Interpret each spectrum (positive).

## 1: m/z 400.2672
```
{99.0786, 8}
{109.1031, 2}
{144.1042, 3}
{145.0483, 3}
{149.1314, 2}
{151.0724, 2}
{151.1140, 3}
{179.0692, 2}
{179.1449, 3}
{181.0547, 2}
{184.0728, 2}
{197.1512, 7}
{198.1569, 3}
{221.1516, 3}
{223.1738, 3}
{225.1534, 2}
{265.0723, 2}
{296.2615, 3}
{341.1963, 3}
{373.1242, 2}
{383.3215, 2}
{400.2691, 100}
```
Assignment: Precursor loses C3H9N to 341.1963. By mass alone: 109.1031 C8H13+. Elutes at 3.7 min.

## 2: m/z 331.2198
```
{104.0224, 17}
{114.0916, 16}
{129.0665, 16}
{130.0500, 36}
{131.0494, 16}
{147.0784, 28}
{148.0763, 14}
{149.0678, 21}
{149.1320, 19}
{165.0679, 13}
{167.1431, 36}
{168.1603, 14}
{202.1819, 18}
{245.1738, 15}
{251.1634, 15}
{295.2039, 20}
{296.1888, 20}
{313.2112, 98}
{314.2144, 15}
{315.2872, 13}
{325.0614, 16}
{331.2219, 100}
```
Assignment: C16H31N2O5+; most likely C16H30N2O5 as [M+H]+. No structure assigned. Class: Carboxylic acids and derivatives. A better scan would help confirm this. Estimated probability 0.79. Elutes at 4.0 min.
Peak assignments: 114.0916: C6H12NO+; 129.0665: C5H9N2O2+; 130.0500: C5H8NO3+; 131.0494: C9H7O+; 148.0763: C9H10NO+; 149.1320: C11H17+; 165.0679: C8H9N2O2+; 167.1431: C11H19O+; 202.1819: C11H24NO2+; 245.1738: C13H25O4+; 251.1634: C15H23O3+; 295.2039: C16H27N2O3+; 296.1888: C16H26NO4+; 313.2112: C16H29N2O4+; 331.2219: precursor

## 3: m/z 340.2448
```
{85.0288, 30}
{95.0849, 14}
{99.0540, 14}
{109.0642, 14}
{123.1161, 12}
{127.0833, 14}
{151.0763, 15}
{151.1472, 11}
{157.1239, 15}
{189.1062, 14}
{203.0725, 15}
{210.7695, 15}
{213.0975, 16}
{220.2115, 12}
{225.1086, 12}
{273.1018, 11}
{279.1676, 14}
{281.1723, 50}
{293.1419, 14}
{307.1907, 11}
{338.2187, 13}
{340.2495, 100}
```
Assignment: Best ion formula, uncertain: C19H34NO4+. A better scan would help confirm this. Elutes at 4.4 min.

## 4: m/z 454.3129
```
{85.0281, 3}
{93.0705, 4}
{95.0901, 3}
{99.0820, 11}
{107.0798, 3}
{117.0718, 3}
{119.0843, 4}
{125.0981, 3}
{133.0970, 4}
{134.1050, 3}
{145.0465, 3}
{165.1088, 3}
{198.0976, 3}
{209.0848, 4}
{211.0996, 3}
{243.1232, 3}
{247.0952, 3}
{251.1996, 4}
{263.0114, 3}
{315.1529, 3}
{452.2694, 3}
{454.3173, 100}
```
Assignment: By mass alone: 125.0981 C8H13O+, 107.0798 C3H11N2O2+, 93.0705 C7H9+. Elutes at 4.5 min.

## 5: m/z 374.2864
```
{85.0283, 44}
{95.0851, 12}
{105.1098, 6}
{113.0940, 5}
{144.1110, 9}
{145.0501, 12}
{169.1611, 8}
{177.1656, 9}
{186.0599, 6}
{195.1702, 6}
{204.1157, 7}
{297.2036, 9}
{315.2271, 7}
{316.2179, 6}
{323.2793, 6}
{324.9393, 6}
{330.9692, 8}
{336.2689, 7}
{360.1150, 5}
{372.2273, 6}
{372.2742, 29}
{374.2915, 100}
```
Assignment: Candidate ion formulas, none certain: C20H40NO5+ (score 0.14, explains 50%). Elutes at 4.5 min.

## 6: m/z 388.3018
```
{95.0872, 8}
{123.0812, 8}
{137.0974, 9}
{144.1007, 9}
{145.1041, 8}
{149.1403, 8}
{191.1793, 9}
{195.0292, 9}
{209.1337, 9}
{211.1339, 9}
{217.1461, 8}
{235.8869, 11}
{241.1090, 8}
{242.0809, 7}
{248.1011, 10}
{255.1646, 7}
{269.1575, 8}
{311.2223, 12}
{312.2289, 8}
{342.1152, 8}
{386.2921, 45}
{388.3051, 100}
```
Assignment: Candidate ion formulas, none certain: C21H42NO5+ (score 0.11, explains 63%). By mass alone: 149.1403 C5H17N4O+, 95.0872 C7H11+. Elutes at 4.5 min.

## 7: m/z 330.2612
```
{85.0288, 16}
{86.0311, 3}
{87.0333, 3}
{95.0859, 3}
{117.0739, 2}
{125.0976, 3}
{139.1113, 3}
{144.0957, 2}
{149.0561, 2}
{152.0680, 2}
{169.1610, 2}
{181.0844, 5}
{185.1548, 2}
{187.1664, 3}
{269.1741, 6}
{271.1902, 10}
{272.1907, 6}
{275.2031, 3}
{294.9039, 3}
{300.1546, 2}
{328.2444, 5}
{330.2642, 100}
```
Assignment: Best ion formula, uncertain: C18H36NO4+. A better scan would help confirm this. Elutes at 4.5 min.

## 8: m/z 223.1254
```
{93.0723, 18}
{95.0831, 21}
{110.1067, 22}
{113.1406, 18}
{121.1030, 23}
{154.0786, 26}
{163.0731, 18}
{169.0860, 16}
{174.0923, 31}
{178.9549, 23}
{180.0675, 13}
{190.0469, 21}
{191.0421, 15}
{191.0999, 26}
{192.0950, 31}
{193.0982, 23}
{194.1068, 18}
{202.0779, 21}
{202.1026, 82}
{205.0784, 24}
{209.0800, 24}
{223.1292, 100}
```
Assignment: Precursor loses CH4O to 191.0999. By mass alone: 121.1030 C9H13+. Elutes at 5.0 min.

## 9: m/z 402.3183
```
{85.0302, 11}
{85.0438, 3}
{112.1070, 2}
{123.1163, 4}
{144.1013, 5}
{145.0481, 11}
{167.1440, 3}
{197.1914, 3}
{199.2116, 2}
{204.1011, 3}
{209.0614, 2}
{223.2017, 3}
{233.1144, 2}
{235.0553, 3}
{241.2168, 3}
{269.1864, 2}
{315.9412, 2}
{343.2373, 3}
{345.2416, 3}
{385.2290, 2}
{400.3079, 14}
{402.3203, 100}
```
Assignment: By mass alone: 85.0302 C4H5O2+. Elutes at 5.0 min.

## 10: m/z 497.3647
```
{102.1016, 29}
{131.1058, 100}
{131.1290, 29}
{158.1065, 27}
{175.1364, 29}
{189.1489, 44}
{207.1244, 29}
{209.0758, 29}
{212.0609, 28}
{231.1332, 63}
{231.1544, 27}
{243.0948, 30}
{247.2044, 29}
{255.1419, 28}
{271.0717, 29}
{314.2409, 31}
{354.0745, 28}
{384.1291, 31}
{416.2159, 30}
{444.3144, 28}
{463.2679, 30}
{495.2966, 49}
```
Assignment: By mass alone: 131.1290 C5H15N4+, 102.1016 C4H12N3+. Elutes at 5.1 min.

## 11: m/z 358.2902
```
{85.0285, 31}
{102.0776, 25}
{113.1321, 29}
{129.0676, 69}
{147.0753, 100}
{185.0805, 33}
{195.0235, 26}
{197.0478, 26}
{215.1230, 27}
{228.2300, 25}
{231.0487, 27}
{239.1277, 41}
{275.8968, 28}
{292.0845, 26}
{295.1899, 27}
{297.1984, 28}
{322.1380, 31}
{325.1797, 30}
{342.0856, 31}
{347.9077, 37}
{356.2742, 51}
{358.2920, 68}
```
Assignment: Best ion formula, uncertain: C20H40NO4+. A better scan would help confirm this. Some main peaks are unassigned, so the spectrum may be mixed. Elutes at 5.3 min.

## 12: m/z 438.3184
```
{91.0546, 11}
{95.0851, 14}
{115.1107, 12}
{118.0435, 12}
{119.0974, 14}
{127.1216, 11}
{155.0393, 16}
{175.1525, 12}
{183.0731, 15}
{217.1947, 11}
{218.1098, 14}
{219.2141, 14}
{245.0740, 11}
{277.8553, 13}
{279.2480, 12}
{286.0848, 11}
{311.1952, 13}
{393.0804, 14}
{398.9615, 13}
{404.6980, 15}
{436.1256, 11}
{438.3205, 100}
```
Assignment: Best ion formula, uncertain: C25H44NO5+. A better scan would help confirm this. Some main peaks are unassigned, so the spectrum may be mixed. Elutes at 5.5 min.

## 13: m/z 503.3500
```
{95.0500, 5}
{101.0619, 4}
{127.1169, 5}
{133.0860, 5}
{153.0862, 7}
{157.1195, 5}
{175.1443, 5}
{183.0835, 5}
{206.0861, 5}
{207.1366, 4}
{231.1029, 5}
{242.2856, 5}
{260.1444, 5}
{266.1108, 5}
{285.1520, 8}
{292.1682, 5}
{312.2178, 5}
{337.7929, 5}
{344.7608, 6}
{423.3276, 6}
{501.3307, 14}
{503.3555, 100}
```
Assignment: Best ion formula, uncertain: C25H52NaO8+. Another ion of the same compound would help confirm this. Elutes at 5.9 min.

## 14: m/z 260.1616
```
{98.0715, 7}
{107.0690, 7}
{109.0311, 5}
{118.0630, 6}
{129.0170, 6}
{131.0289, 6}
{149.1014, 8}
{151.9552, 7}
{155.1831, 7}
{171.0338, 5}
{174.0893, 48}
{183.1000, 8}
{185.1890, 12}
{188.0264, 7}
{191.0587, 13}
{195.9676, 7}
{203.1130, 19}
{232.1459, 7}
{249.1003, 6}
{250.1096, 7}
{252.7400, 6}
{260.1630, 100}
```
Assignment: By mass alone: 107.0690 C4H11O3+. Elutes at 6.0 min.

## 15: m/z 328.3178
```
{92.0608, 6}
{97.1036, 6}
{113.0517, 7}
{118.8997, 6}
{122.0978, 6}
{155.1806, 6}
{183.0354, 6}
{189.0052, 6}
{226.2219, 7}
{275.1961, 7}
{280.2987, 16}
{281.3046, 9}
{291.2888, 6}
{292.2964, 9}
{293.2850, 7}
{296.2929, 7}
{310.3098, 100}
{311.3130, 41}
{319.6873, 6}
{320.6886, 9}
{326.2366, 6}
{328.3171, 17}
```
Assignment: Best ion formula, uncertain: C20H42NO2+. Estimated probability 0.58. Elutes at 6.0 min.
Peak assignments: 122.0978: C8H12N+; 155.1806: C11H23+; 280.2987: C19H38N+; 293.2850: C20H37O+; 296.2929: C19H38NO+; 310.3098: C20H40NO+

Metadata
Organism or sample type: Homo sapiens
MS platform: maXis
Preparation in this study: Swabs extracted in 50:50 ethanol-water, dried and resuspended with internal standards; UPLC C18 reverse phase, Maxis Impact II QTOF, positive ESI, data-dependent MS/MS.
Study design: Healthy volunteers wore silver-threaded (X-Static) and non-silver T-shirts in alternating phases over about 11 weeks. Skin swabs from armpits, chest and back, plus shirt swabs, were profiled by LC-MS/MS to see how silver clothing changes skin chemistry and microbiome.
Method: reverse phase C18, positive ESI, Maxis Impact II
Time: Week 4
Material: skin swab, armpit
Clinical group: healthy
Study: Lululemon clothes study
MassIVE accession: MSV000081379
